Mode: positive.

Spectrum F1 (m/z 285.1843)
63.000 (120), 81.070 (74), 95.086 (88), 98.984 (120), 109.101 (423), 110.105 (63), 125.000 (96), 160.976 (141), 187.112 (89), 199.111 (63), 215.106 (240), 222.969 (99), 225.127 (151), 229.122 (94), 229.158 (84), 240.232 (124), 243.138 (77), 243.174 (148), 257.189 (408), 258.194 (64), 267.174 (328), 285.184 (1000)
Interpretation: By mass alone: 109.101 C8H13+, 95.086 C7H11+. tR 37.4 min.

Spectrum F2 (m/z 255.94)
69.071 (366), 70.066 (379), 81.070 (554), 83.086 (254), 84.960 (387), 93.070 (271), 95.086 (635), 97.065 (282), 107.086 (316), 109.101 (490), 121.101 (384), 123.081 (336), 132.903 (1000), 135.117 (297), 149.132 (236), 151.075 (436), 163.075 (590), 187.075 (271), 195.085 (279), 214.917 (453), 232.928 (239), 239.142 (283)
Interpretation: Unassigned. tR 37.3 min.

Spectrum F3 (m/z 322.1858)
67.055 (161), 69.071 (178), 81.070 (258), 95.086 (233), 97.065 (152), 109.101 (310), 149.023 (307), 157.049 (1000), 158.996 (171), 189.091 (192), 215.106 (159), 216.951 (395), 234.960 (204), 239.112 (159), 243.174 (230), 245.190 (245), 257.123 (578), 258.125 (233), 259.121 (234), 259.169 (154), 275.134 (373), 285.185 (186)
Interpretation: By mass alone: 109.101 C8H13+, 95.086 C7H11+. tR 37.3 min.

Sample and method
Sample origin: Aspergillus wentii
Mass spectrometer: Q Exactive
Study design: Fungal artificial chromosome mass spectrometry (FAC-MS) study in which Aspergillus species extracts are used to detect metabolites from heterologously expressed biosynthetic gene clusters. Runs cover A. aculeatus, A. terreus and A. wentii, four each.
Dataset: FAC-MS A terreus
